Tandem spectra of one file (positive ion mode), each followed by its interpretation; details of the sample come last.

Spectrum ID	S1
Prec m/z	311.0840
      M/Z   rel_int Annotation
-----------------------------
  65.0393     0.087   C5H5+
  92.0499     0.169  C6H6N+
  93.0702     0.082   C7H9+
  95.0860     0.076  C7H11+
 108.0446     0.459 C6H6NO+
 123.0805     0.076 C8H11O+
 125.0959     0.083 C8H13O+
 127.1114     0.074
 156.0114     0.457 C6H6NO2S+
 156.0767     0.588 C6H10N3O2+
 173.0586     0.084 C9H7N3O+•
 245.1027     0.143
 275.1999     0.108
 311.0805     1.000 C12H15N4O4S+ precursor
Interpretation: [M+H]+ of C12H14N4O4S; probably Sulfadimethoxine, COc1cc(NS(=O)(=O)c2ccc(N)cc2)nc(OC)n1 or a near isomer. RT = 4.1 min.
Possible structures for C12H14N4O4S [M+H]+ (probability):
  Sulfadimethoxine, COc1cc(NS(=O)(=O)c2ccc(N)cc2)nc(OC)n1 0.37
  Sulfadoxine, COc1ncnc(NS(=O)(=O)c2ccc(N)cc2)c1OC 0.11
  sulphamoprine, COc1cc(OC)nc(NS(=O)(=O)c2ccc(N)cc2)n1 0.04
  not listed 0.48

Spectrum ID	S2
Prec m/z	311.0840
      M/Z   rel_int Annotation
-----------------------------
  71.0496     0.085  C4H7O+
  92.0501     0.152  C6H6N+
 107.0857     0.143  C8H11+
 108.0447     0.342 C6H6NO+
 123.0803     0.107 C8H11O+
 127.1117     0.093
 156.0113     0.325 C6H6NO2S+
 156.0767     0.502 C6H10N3O2+
 193.1586     0.100
 211.1692     0.106
 245.1035     0.098 C12H13N4O2+ loss of H2O2S
 275.2000     0.105
 293.2098     0.133
 311.0805     1.000 C12H15N4O4S+ precursor
Interpretation: [M+H]+ of C12H14N4O4S; probably Sulfadimethoxine, COc1cc(NS(=O)(=O)c2ccc(N)cc2)nc(OC)n1 or a near isomer. RT = 4.1 min.
Possible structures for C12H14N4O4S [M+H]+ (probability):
  Sulfadimethoxine, COc1cc(NS(=O)(=O)c2ccc(N)cc2)nc(OC)n1 0.36
  Sulfadoxine, COc1ncnc(NS(=O)(=O)c2ccc(N)cc2)c1OC 0.11
  sulphamoprine, COc1cc(OC)nc(NS(=O)(=O)c2ccc(N)cc2)n1 0.04
  not listed 0.49

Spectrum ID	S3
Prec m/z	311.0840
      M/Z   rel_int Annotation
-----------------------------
  92.0498     0.215  C6H6N+
  93.0703     0.114   C7H9+
 105.0701     0.141   C8H9+
 107.0859     0.231  C8H11+
 108.0447     0.423 C6H6NO+
 123.0807     0.112 C8H11O+
 156.0112     0.328 C6H6NO2S+
 156.0767     0.588 C6H10N3O2+
 175.1477     0.129
 193.1588     0.125
 211.1689     0.157
 275.2010     0.104
 293.2110     0.129
 311.0804     1.000 C12H15N4O4S+ precursor
Interpretation: [M+H]+ of C12H14N4O4S; probably Sulfadimethoxine, COc1cc(NS(=O)(=O)c2ccc(N)cc2)nc(OC)n1 or a near isomer. RT = 4.1 min.
Possible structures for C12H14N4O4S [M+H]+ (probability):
  Sulfadimethoxine, COc1cc(NS(=O)(=O)c2ccc(N)cc2)nc(OC)n1 0.34
  Sulfadoxine, COc1ncnc(NS(=O)(=O)c2ccc(N)cc2)c1OC 0.11
  sulphamoprine, COc1cc(OC)nc(NS(=O)(=O)c2ccc(N)cc2)n1 0.04
  not listed 0.51

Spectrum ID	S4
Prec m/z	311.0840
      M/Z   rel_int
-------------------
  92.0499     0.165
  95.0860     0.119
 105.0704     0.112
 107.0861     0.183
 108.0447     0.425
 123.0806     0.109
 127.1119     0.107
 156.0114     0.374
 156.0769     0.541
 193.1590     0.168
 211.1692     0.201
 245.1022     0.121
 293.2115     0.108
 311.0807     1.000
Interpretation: Fragments with one fitting formula: 108.0447 C6H6NO+, 107.0861 C8H11+, 105.0704 C8H9+, 95.0860 C7H11+, 92.0499 C6H6N+. RT = 4.2 min

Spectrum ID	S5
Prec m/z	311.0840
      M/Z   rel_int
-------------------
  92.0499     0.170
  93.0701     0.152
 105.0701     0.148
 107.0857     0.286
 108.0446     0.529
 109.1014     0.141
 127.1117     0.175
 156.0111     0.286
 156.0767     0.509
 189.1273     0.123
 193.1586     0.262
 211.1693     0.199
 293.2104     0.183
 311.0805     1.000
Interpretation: Fragments with one fitting formula: 109.1014 C8H13+, 108.0446 C6H6NO+, 107.0857 C8H11+, 105.0701 C8H9+, 93.0701 C7H9+, 92.0499 C6H6N+. RT = 4.2 min

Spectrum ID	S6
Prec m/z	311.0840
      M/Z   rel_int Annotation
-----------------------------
  71.0498     0.141  C4H7O+
  81.0704     0.142   C6H9+
  92.0501     0.205  C6H6N+
 107.0859     0.207  C8H11+
 108.0447     0.523 C6H6NO+
 109.1011     0.131  C8H13+
 123.0803     0.143 C8H11O+
 125.0964     0.352 C8H13O+
 127.1115     0.178
 156.0109     0.419 C6H6NO2S+
 156.0767     0.614 C6H10N3O2+
 193.1579     0.182
 211.1687     0.173
 311.0804     1.000 C12H15N4O4S+ precursor
Interpretation: Tentatively Sulfadimethoxine, COc1cc(NS(=O)(=O)c2ccc(N)cc2)nc(OC)n1 or a related isomer (C12H14N4O4S, [M+H]+). RT = 4.2 min.
Possible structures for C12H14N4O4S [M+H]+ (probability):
  Sulfadimethoxine, COc1cc(NS(=O)(=O)c2ccc(N)cc2)nc(OC)n1 0.44
  Sulfadoxine, COc1ncnc(NS(=O)(=O)c2ccc(N)cc2)c1OC 0.09
  not listed 0.47

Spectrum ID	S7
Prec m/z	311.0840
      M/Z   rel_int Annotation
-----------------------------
  69.0341     0.167  C4H5O+
  92.0499     0.263  C6H6N+
 107.0857     0.147  C8H11+
 108.0446     0.381 C6H6NO+
 123.0805     0.134 C8H11O+
 125.0960     0.418 C8H13O+
 127.1119     0.171
 155.1065     0.130 C9H15O2+
 156.0112     0.389 C6H6NO2S+
 156.0767     0.584 C6H10N3O2+
 189.1279     0.137
 211.1688     0.153
 293.2103     0.139
 311.0806     1.000 C12H15N4O4S+ precursor
Interpretation: Tentatively Sulfadimethoxine, COc1cc(NS(=O)(=O)c2ccc(N)cc2)nc(OC)n1 or a related isomer (C12H14N4O4S, [M+H]+). RT = 4.2 min.
Possible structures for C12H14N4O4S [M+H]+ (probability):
  Sulfadimethoxine, COc1cc(NS(=O)(=O)c2ccc(N)cc2)nc(OC)n1 0.44
  Sulfadoxine, COc1ncnc(NS(=O)(=O)c2ccc(N)cc2)c1OC 0.09
  not listed 0.47

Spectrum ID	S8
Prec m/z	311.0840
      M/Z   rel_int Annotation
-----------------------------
  71.0496     0.131  C4H7O+
  81.0705     0.133   C6H9+
  92.0500     0.176  C6H6N+
  93.0703     0.161   C7H9+
 107.0858     0.179  C8H11+
 108.0447     0.422 C6H6NO+
 125.0964     0.292 C8H13O+
 127.1117     0.134
 156.0114     0.294 C6H6NO2S+
 156.0769     0.554 C6H10N3O2+
 211.1692     0.159
 245.1034     0.126 C12H13N4O2+ loss of H2O2S
 293.2108     0.158
 311.0806     1.000 C12H15N4O4S+ precursor
Interpretation: Tentatively Sulfadimethoxine, COc1cc(NS(=O)(=O)c2ccc(N)cc2)nc(OC)n1 or a related isomer (C12H14N4O4S, [M+H]+). RT = 4.2 min.
Possible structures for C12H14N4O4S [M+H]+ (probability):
  Sulfadimethoxine, COc1cc(NS(=O)(=O)c2ccc(N)cc2)nc(OC)n1 0.43
  Sulfadoxine, COc1ncnc(NS(=O)(=O)c2ccc(N)cc2)c1OC 0.09
  not listed 0.48

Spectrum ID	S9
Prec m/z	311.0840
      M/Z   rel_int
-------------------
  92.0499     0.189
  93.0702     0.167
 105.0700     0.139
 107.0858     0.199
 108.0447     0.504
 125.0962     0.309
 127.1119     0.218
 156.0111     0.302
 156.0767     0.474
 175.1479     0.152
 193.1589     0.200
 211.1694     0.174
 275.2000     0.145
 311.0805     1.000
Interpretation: Fragments with one fitting formula: 108.0447 C6H6NO+, 107.0858 C8H11+, 105.0700 C8H9+, 93.0702 C7H9+, 92.0499 C6H6N+. RT = 4.2 min

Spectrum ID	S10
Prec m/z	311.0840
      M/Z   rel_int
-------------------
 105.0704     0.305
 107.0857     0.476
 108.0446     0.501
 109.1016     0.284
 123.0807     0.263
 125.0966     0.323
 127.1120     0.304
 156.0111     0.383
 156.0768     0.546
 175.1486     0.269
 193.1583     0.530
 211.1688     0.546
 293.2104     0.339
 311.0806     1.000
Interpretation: Fragments with one fitting formula: 109.1016 C8H13+, 108.0446 C6H6NO+, 107.0857 C8H11+, 105.0704 C8H9+. RT = 4.2 min

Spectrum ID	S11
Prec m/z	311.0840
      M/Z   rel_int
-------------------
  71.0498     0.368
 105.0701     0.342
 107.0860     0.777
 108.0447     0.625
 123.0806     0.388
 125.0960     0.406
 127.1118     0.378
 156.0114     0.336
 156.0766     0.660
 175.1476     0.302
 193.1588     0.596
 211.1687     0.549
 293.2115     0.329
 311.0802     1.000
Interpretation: Candidate ion formulas, none certain: C8H15N4O9+ (66% of fragment height). Fragments with one fitting formula: 108.0447 C6H6NO+, 107.0860 C8H11+, 105.0701 C8H9+, 71.0498 C4H7O+. RT = 4.2 min

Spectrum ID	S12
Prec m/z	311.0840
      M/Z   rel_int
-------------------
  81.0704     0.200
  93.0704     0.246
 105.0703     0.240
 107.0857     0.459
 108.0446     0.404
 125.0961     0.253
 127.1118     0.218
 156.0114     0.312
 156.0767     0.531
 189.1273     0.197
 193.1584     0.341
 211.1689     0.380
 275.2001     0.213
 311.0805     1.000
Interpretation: Fragments with one fitting formula: 108.0446 C6H6NO+, 107.0857 C8H11+, 105.0703 C8H9+, 93.0704 C7H9+, 81.0704 C6H9+. RT = 4.2 min

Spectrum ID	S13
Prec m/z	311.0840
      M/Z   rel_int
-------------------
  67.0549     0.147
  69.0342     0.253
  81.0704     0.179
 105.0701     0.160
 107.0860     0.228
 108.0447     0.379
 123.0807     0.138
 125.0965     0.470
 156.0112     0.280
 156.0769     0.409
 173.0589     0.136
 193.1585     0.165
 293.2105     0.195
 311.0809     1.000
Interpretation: Candidate ion formulas, none certain: C8H15N4O9+ (66% of fragment height). Fragments with one fitting formula: 108.0447 C6H6NO+, 107.0860 C8H11+, 105.0701 C8H9+, 81.0704 C6H9+. RT = 4.3 min

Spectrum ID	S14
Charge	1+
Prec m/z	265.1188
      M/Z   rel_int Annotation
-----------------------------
  84.0449     0.508 C4H6NO+
  91.0546     0.294 C7H7+ benzyl/tropylium
 107.0496     0.084  C7H7O+
 117.0706     0.099   C9H9+
 129.0659     0.087 C5H9N2O2+
 130.0498     1.000 C5H8NO3+
 136.0758     0.149 C8H10NO+
 145.0648     0.153 C10H9O+
 167.0702     0.180 C9H11O3+ loss of C4H6N2O
 173.0595     0.188 C11H9O2+ loss of C2H8N2O2
 187.0751     0.096 C12H11O2+ loss of CH6N2O2
 190.0621     0.113 C11H10O3+•
 205.0856     0.306 C12H13O3+ loss of CH4N2O
 217.0858     0.120
Interpretation: [M+H]+ of C13H16N2O4, probably Phenylacetylglutamine, NC(=O)CCC(NC(=O)Cc1ccccc1)C(=O)O. Class: Carboxylic acids and derivatives. RT = 4.5 min.
Possible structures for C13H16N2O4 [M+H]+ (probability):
  Phenylacetylglutamine, NC(=O)CCC(NC(=O)Cc1ccccc1)C(=O)O 0.86
  not listed 0.14

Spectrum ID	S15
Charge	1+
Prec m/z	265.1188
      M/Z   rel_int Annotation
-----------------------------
  84.0449     0.432 C4H6NO+
  91.0546     0.382 C7H7+ benzyl/tropylium
 115.0545     0.142   C9H7+
 117.0702     0.119   C9H9+
 130.0500     1.000 C5H8NO3+
 136.0756     0.163 C8H10NO+
 145.0653     0.253 C10H9O+
 147.0765     0.140 C5H11N2O3+
 167.0700     0.226 C9H11O3+ loss of C4H6N2O
 173.0592     0.322 C11H9O2+ loss of C2H8N2O2
 190.0621     0.161 C11H10O3+•
 205.0861     0.377 C12H13O3+ loss of CH4N2O
 217.0856     0.137
 247.0960     0.133
Interpretation: [M+H]+ of C13H16N2O4, probably Phenylacetylglutamine, NC(=O)CCC(NC(=O)Cc1ccccc1)C(=O)O. RT = 4.6 min.
Possible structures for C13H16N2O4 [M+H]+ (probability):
  Phenylacetylglutamine, NC(=O)CCC(NC(=O)Cc1ccccc1)C(=O)O 0.85
  not listed 0.15

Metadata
Source given for the study: chemicals
MS platform: Q Exactive Plus
Study design: Phenylacetylglutamine standard was spotted on a metal surface and recovered with wooden cotton swabs. The design varies wipe duration, number of swabs, and swab rinsing to test recovery for sampling methods.
Dose: 10 uM
Treatment: wipe 5 sec, swab rinsed
Material: phenylacetylglutamine swabbed from metal surface
Data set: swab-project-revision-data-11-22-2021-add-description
Tags: mass spectrometry, Phenylacetylglutamine
